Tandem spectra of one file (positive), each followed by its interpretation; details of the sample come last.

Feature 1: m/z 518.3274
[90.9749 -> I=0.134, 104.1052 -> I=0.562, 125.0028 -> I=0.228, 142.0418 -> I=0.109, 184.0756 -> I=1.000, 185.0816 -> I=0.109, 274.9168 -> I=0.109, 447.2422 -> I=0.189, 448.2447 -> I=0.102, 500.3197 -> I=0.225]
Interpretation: A weak lead: LPC 18:3, C26H48NO7P, [M+H]+. This scan alone may not settle the call. RT = 5.7 min.
Peak assignments: 448.2447 = C21H39NO7P+; 184.0756 = C12H10NO+

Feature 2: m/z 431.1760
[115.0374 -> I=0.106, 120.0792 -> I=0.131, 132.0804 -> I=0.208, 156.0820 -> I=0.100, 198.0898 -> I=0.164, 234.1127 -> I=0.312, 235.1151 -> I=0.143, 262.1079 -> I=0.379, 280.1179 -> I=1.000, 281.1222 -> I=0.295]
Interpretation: Tentative composition C19H28NO10+. What was isolated is the M+1 isotope of that ion. RT = 1.5 min

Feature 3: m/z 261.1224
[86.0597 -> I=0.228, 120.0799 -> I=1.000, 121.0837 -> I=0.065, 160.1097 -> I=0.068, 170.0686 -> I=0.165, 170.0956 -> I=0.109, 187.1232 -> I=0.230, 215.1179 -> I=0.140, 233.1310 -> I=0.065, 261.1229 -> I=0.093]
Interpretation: [M+H]+ of C14H16N2O3; best candidate, uncertain: cyclo(Phe-4-Hyp), O=C1C(Cc2ccccc2)N=C(O)C2CC(O)CN12. Likely class: Carboxylic acids and derivatives. RT = 2.5 min.
Structure candidates for C14H16N2O3 [M+H]+, most likely first: cyclo(Phe-4-Hyp), O=C1C(Cc2ccccc2)N=C(O)C2CC(O)CN12: 0.54; cyclo(-L-Phe-D-6-Hyp), O=C1C(Cc2ccccc2)N=C(O)C2(O)CCCN12: 0.12; 3S-hydroxylcyclo(S-Pro-S-Phe), O=C1NC(Cc2ccccc2)C(=O)N2C(O)CCC12: 0.07; O=C1NC(Cc2ccccc2)C(=O)N2CCC(O)C12: 0.04; not listed: 0.23
Peak assignments: 261.1229 = precursor; 215.1179 = C13H15N2O+; 187.1232 = C12H15N2+; 170.0956 = C12H12N+; 170.0686 = C7H10N2O3+•; 120.0799 = C8H10N+; 86.0597 = C4H8NO+

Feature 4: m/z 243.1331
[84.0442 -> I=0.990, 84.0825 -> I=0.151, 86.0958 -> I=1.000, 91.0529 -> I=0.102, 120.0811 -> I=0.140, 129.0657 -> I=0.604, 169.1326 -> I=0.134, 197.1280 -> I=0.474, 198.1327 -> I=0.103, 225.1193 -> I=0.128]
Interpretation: Ion C11H19N2O4+, likely [M+H]+ of C11H18N2O4; structure open. RT = 2.4 min.
Structure candidates for C11H18N2O4 [M+H]+, most likely first: 3-(5-butan-2-yl-3,6-dioxopiperazin-2-yl)propanoic acid, CCC(C)C1NC(=O)C(CCC(=O)O)NC1=O: 0.07; PyroglutamylIsoleucine, CCC(C)C(NC(=O)C1CCC(=O)N1)C(=O)O: 0.06; Pyroglutamylleucine, CC(C)CC(NC(=O)C1CCC(=O)N1)C(=O)O: 0.05; not listed: 0.82
Peak assignments: 197.1280 = C10H17N2O2+; 169.1326 = C9H17N2O+; 129.0657 = C5H9N2O2+; 120.0811 = C8H10N+; 86.0958 = C5H12N+; 84.0442 = C4H6NO+

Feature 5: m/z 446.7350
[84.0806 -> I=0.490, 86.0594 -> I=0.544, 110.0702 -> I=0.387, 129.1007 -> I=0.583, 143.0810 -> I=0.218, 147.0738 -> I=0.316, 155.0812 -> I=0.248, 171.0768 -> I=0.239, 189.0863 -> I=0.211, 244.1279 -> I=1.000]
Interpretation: Small ions: 143.0810 C6H11N2O2+, 110.0702 C5H8N3+, 86.0594 C4H8NO+, 84.0806 C5H10N+. RT = 2.3 min

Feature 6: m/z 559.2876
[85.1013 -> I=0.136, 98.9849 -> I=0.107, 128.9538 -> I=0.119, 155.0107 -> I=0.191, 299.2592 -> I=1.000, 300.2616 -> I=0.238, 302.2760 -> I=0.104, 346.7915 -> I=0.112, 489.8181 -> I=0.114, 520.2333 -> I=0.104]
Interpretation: A weak lead: LPI 15:0, C24H47O12P, [M+H]+. RT = 6.1 min.
Peak assignments: 299.2592 = C18H35O3+; 155.0107 = C3H8O5P+; 98.9849 = H4O4P+; 85.1013 = C6H13+

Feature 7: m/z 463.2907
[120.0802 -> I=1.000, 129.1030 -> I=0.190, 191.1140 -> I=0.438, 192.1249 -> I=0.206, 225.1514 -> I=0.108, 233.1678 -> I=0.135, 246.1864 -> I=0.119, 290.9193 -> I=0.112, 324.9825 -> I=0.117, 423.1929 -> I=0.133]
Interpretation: Ion C24H39N4O5+, likely [M+H]+ of C24H38N4O5; structure open. This scan alone may not settle the call. RT = 3.0 min.
Peak assignments: 246.1864 = C16H24NO+; 225.1514 = C16H19N+•; 192.1249 = C11H16N2O+•; 191.1140 = C6H15N4O3+; 129.1030 = C6H13N2O+; 120.0802 = C8H10N+

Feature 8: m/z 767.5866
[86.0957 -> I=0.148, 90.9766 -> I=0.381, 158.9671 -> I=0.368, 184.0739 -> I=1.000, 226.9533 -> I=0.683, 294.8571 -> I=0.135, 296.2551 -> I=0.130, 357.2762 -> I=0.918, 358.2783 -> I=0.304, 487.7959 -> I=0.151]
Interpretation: Small ions: 86.0957 C5H12N+. RT = 6.6 min

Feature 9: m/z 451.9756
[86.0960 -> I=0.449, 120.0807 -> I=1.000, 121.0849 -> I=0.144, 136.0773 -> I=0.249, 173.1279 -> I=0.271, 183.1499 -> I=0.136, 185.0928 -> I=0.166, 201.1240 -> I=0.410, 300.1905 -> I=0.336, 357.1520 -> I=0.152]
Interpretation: Small ions: 120.0807 C8H10N+, 86.0960 C5H12N+. RT = 2.8 min

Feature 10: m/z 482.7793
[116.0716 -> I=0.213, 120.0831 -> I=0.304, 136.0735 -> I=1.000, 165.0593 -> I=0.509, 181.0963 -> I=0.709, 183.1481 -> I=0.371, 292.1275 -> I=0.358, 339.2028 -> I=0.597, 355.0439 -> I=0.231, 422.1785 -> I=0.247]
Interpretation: No confident match or formula. RT = 3.4 min

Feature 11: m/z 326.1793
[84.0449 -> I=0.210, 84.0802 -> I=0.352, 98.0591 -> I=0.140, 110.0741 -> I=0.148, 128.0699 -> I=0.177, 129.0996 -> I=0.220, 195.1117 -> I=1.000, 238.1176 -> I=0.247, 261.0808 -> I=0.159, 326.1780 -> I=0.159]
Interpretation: Small ions: 84.0802 C5H10N+, 84.0449 C4H6NO+. RT = 1.7 min

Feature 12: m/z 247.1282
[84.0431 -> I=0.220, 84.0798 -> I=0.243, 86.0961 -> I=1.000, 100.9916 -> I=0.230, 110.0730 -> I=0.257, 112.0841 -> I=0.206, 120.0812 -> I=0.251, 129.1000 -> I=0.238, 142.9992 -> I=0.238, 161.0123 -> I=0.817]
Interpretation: Ion formula C10H19N2O5+; adduct and structure open. This scan alone may not settle the call. Much of the strong signal is not assigned to this ion. RT = 1.6 min

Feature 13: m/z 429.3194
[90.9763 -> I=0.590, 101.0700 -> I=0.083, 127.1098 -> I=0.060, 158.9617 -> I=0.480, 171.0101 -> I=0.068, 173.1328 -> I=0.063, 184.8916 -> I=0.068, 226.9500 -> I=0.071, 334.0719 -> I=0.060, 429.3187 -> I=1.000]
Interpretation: Small ions: 173.1328 C13H17+, 101.0700 C4H9N2O+. RT = 6.7 min

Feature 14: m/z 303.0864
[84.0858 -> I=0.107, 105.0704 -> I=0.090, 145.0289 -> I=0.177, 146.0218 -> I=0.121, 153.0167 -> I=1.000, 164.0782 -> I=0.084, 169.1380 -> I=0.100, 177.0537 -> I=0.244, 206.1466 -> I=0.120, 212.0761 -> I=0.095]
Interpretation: Ion formula C16H15O6+; adduct and structure open. Much of the strong signal is not assigned to this ion. RT = 2.9 min

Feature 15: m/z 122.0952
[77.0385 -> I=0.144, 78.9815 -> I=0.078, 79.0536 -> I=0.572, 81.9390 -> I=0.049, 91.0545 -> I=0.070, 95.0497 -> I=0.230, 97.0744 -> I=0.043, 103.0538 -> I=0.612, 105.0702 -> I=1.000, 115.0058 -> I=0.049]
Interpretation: Small ions: 105.0702 C8H9+, 91.0545 C7H7+, 79.0536 C6H7+, 77.0385 C6H5+. RT = 1.4 min

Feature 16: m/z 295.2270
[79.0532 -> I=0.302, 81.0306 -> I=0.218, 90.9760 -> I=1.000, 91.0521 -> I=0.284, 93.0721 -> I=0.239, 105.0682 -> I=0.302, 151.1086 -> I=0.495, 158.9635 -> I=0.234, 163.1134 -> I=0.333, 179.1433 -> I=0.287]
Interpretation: Ion formula C18H31O3+; adduct and structure open. Much of the strong signal is not assigned to this ion. RT = 6.5 min

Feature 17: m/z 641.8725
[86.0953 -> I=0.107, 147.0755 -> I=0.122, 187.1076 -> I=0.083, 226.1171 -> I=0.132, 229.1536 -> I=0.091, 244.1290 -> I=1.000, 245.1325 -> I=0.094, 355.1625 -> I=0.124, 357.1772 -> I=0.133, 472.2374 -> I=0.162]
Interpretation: Small ions: 147.0755 C5H11N2O3+. RT = 2.5 min

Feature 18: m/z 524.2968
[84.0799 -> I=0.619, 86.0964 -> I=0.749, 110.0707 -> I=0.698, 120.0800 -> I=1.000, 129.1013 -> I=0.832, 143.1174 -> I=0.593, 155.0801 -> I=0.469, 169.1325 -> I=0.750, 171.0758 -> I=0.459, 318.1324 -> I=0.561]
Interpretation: Small ions: 171.0758 C7H11N2O3+, 120.0800 C8H10N+, 110.0707 C5H8N3+, 86.0964 C5H12N+, 84.0799 C5H10N+. RT = 2.4 min

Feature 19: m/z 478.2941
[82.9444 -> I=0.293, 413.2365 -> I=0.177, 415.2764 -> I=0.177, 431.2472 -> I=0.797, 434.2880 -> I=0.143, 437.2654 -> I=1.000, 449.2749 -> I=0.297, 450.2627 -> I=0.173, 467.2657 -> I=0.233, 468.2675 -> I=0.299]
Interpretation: Ion formula C23H45NO7P+; adduct and structure open. This scan alone may not settle the call. RT = 6.0 min

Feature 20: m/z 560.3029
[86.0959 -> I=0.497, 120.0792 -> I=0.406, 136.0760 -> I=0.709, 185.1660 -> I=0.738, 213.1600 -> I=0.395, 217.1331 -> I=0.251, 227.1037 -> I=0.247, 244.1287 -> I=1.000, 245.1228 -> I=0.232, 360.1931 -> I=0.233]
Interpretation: Small ions: 136.0760 C8H10NO+, 86.0959 C5H12N+. RT = 2.8 min

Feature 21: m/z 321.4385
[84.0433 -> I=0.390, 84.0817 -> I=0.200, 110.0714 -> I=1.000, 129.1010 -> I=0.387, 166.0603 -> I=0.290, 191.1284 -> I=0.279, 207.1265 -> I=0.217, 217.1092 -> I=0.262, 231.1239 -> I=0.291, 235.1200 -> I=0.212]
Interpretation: No annotation. RT = 2.2 min

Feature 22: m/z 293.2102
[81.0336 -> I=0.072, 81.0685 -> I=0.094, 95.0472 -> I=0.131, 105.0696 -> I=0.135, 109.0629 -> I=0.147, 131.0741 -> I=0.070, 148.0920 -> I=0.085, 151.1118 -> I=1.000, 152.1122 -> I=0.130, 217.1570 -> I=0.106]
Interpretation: Ion C18H29O3+, likely [M+H]+ of C18H28O3; structure open. This scan alone may not settle the call. RT = 6.1 min.
Peak assignments: 151.1118 = C10H15O+; 105.0696 = C8H9+; 81.0336 = C5H5O+

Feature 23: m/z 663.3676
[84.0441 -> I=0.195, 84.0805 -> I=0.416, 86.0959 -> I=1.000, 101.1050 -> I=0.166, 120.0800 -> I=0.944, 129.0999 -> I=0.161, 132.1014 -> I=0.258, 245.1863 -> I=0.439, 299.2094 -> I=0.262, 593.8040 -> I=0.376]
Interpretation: Small ions: 120.0800 C8H10N+, 86.0959 C5H12N+, 84.0805 C5H10N+, 84.0441 C4H6NO+. RT = 3.0 min

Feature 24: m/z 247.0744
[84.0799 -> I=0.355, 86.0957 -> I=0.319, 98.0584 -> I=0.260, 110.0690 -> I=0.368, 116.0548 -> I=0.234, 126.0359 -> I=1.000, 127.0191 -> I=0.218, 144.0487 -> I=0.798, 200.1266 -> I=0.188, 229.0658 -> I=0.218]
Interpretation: Tentative composition C9H15N2O4S+. This scan alone may not settle the call. RT = 1.1 min

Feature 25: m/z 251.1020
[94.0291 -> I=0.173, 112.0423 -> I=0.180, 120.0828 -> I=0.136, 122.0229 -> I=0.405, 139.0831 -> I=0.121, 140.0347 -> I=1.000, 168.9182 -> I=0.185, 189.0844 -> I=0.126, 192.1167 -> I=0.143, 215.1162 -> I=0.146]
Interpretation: Tentative composition C12H15N2O4+. RT = 2.0 min.
Peak assignments: 140.0347 = C6H6NO3+; 122.0229 = C6H4NO2+; 94.0291 = C5H4NO+

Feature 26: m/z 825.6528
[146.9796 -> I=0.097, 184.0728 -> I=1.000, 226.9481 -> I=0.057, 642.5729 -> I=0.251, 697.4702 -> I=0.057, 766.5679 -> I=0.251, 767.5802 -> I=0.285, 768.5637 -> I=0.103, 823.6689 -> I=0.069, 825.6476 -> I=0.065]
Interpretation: Tentative composition C47H90N2O7P+. This scan alone may not settle the call. RT = 6.6 min.
Peak assignments: 825.6476 = precursor; 767.5802 = C44H82NO7P+•; 184.0728 = C5H15NO4P+

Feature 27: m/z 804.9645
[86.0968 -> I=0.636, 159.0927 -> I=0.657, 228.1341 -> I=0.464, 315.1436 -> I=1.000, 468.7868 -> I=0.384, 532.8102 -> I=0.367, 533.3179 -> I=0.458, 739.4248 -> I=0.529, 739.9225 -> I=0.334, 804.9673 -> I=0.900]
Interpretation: Small ions: 86.0968 C5H12N+. RT = 3.1 min

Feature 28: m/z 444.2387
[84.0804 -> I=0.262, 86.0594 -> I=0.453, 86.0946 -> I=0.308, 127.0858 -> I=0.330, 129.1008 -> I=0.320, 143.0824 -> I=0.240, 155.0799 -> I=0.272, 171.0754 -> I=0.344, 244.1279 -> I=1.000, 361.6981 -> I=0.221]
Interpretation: Small ions: 171.0754 C7H11N2O3+, 86.0594 C4H8NO+, 84.0804 C5H10N+. RT = 2.2 min

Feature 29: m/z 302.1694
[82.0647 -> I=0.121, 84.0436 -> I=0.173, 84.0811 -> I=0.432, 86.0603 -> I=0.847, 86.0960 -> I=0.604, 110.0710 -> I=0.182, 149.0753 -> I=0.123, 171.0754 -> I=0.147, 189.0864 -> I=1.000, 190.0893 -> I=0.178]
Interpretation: Ion C13H24N3O5+, likely [M+H]+ of C13H23N3O5; structure open. This scan alone may not settle the call. RT = 1.0 min.
Peak assignments: 189.0864 = C7H13N2O4+; 171.0754 = C7H11N2O3+; 110.0710 = C5H8N3+; 86.0960 = C5H12N+; 86.0603 = C4H8NO+; 84.0811 = C5H10N+; 84.0436 = C4H6NO+; 82.0647 = C5H8N+

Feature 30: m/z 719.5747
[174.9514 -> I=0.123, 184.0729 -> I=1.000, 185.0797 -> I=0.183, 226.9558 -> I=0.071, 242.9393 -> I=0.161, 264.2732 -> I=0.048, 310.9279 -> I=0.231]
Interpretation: Tentative composition C39H80N2O7P+. This scan alone may not settle the call. RT = 6.8 min.
Peak assignments: 185.0797 = C9H13O4+; 184.0729 = C5H15NO4P+

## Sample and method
Organism or sample type: Cutibacterium acnes
Instrument: maXis
Preparation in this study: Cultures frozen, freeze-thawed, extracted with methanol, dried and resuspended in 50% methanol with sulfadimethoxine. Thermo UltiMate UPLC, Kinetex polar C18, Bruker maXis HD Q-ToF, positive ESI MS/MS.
Medium: fecal culture medium with bile salts
Time: 72 h anaerobic incubation
Material: bacterial culture
Extract: methanol
Method: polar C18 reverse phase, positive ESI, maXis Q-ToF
Strain: Propionibacterium acnes HL038PA1
Project: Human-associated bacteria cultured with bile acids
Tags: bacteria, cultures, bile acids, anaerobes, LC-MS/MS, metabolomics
